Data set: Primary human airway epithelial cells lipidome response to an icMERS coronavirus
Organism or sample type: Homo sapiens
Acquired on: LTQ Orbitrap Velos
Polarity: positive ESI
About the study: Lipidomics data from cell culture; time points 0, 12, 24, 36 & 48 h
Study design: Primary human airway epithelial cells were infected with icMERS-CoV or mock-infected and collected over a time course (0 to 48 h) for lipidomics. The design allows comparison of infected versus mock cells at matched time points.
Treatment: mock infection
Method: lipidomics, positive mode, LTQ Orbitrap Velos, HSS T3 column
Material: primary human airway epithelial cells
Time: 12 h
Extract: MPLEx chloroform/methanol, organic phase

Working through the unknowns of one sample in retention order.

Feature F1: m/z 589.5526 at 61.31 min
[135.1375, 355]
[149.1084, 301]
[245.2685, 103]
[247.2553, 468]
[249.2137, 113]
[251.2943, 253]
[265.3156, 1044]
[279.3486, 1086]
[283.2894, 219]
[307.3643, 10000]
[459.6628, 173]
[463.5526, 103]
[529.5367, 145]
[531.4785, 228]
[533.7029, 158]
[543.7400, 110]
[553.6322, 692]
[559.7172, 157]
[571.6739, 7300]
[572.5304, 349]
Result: Composition C39H73O3+; not identified further. A better scan would help confirm this. Much of the strong signal is not assigned to this ion.

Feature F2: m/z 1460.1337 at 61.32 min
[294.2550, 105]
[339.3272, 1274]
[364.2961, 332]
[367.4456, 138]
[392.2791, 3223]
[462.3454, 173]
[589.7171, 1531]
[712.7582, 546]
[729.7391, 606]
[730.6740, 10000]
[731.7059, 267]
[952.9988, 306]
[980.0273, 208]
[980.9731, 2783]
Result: Tentative composition C82H161N2O14P2+. Another ion of the same compound would help confirm this. Much of the strong signal is not assigned to this ion.

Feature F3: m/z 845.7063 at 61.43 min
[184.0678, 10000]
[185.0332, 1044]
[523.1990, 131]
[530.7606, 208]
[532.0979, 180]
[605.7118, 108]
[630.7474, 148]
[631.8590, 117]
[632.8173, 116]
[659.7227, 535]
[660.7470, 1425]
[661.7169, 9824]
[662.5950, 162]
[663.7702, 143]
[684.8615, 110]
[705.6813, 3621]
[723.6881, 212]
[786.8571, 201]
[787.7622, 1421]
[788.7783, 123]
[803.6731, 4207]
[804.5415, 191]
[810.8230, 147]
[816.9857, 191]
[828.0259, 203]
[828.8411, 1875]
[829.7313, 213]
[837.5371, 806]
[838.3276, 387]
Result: Tentative composition C48H98N2O7P+. Class: Glycerophospholipids. (p = 0.75).
Peak assignments: m/z 661.7169 C46H93O+; m/z 705.6813 C45H89N2O3+

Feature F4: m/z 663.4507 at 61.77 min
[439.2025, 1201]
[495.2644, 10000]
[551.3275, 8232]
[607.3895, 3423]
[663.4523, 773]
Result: [M+H]+ of C42H63O4P, probably Tris(2,4-di-tert-butylphenyl)phosphate, CC(C)(C)c1ccc(OP(=O)(Oc2ccc(C(C)(C)C)cc2C(C)(C)C)Oc2ccc(C(C)(C)C)cc2C(C)(C)C)c(C(C)(C)C)c1. Class: Organic phosphoric acids and derivatives. (p = 0.80).
Peak assignments: m/z 439.2025 C26H32O4P+; m/z 495.2644 C30H40O4P+; m/z 551.3275 C34H48O4P+; m/z 607.3895 C38H56O4P+; m/z 663.4523 C42H64O4P+ (precursor)
Possible structures for C42H63O4P [M+H]+ (probability): 80% Tris(2,4-di-tert-butylphenyl)phosphate, CC(C)(C)c1ccc(OP(=O)(Oc2ccc(C(C)(C)C)cc2C(C)(C)C)Oc2ccc(C(C)(C)C)cc2C(C)(C)C)c(C(C)(C)C)c1; 4% tris(3,5-ditert-butylphenyl) phosphate, CC(C)(C)c1cc(OP(=O)(Oc2cc(C(C)(C)C)cc(C(C)(C)C)c2)Oc2cc(C(C)(C)C)cc(C(C)(C)C)c2)cc(C(C)(C)C)c1; 16% something else

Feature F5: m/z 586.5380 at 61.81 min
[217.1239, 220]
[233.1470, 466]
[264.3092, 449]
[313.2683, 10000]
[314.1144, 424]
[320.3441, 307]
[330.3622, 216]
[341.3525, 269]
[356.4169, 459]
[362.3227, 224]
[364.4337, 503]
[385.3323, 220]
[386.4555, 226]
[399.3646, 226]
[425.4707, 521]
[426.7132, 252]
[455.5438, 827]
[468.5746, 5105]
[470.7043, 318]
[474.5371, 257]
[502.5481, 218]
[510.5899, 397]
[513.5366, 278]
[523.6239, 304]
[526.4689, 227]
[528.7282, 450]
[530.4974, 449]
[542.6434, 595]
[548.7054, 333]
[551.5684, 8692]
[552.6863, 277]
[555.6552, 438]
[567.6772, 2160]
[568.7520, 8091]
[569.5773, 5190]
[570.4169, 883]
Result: Tentative composition C35H72NO5+. Much of the strong signal is not assigned to this ion.

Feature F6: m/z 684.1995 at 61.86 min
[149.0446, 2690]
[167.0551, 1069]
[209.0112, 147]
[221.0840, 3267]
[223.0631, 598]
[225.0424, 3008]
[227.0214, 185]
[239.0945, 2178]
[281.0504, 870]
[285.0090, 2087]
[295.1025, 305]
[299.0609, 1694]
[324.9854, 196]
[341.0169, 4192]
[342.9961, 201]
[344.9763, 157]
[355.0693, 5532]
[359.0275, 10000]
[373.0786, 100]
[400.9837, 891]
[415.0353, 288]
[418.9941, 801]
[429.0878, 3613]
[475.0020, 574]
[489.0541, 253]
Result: Likely siloxane background ion. (p = 0.95)

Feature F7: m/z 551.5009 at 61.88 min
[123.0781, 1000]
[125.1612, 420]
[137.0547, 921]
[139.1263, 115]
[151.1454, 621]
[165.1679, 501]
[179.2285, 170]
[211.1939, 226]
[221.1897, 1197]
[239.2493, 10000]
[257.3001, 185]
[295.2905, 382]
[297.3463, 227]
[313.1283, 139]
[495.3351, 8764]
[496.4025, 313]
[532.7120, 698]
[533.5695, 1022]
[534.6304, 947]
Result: Composition C35H67O4+; not identified further. A better scan would help confirm this.

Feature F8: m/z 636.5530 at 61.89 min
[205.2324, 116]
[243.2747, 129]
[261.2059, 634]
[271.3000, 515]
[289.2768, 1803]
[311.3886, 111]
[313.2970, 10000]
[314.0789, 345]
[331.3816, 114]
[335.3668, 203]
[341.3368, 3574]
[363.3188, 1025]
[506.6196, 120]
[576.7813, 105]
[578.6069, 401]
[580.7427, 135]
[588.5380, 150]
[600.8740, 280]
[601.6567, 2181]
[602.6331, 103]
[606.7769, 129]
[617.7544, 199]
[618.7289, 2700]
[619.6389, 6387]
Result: Tentative composition C39H74NO5+.

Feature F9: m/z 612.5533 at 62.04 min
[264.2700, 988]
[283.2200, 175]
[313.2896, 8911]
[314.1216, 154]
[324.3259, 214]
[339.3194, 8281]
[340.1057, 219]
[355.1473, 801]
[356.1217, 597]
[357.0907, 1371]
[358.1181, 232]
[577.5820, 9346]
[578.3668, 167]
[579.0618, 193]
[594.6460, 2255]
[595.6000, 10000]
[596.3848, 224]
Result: Tentative composition C37H74NO5+. Much of the strong signal is not assigned to this ion.

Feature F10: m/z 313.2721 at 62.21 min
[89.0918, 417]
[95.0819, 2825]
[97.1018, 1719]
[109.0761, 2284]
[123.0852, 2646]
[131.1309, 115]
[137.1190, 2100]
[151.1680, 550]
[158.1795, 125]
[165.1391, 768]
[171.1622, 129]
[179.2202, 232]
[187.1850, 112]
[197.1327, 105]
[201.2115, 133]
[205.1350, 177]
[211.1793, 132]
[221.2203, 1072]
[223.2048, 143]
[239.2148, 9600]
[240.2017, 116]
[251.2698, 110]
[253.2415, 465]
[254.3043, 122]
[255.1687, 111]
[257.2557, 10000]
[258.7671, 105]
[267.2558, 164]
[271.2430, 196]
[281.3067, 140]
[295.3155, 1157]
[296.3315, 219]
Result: Composition C19H37O3+; not identified further. A better scan would help confirm this. Much of the strong signal is not assigned to this ion.

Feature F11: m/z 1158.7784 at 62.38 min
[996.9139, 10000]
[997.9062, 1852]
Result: Tentative composition C60H113NNaO18+. A better scan would help confirm this.

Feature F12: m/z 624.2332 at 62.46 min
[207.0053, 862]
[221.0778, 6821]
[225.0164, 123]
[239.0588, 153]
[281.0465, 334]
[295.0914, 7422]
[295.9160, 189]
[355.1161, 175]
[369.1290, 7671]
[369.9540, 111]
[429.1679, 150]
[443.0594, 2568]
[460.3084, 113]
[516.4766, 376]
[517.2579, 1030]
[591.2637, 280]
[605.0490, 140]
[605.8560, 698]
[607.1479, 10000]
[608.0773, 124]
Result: Likely siloxane background ion. A better scan would help confirm this. (p = 0.93)

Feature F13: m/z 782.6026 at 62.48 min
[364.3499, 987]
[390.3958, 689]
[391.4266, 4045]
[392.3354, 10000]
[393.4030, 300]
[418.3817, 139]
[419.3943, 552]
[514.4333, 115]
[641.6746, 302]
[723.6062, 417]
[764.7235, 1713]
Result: Composition C45H85NO7P+; not identified further. A better scan would help confirm this.

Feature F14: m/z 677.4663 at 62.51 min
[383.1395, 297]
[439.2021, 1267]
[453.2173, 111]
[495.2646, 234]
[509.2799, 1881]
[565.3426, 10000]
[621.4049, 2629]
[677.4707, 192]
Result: Tentative composition C43H66O4P+. (p = 0.52).
Peak assignments: m/z 439.2021 C26H32O4P+; m/z 509.2799 C31H42O4P+; m/z 565.3426 C35H50O4P+; m/z 621.4049 C39H58O4P+; m/z 677.4707 C43H66O4P+ (precursor)

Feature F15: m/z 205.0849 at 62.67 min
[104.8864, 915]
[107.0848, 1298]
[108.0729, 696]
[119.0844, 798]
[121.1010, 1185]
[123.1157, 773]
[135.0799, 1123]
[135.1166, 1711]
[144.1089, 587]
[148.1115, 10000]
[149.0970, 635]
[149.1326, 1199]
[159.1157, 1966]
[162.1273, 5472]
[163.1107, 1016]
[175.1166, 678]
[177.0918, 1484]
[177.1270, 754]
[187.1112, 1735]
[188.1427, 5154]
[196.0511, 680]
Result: Tentative composition C12H13O3+. The call may need more than this one scan.

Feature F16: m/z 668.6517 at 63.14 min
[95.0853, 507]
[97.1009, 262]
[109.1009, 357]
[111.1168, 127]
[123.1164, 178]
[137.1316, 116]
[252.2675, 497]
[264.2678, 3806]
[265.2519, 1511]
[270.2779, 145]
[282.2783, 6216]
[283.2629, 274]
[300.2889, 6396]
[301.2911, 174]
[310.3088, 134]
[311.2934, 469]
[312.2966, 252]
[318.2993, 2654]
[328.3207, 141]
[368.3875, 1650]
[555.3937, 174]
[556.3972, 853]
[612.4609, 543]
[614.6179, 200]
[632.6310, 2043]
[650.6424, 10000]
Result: Likely the lipid Cer 42:0;O3 (C42H85NO4, [M+H]+). (p = 0.74).
Peak assignments: m/z 95.0853 C7H11+; m/z 252.2675 C17H34N+; m/z 264.2678 C18H34N+; m/z 265.2519 C18H33O+; m/z 282.2783 C18H36NO+; m/z 300.2889 C18H38NO2+; m/z 311.2934 C20H39O2+; m/z 318.2993 C18H40NO3+; m/z 368.3875 C24H50NO+; m/z 632.6310 C42H82NO2+; m/z 650.6424 C42H84NO3+
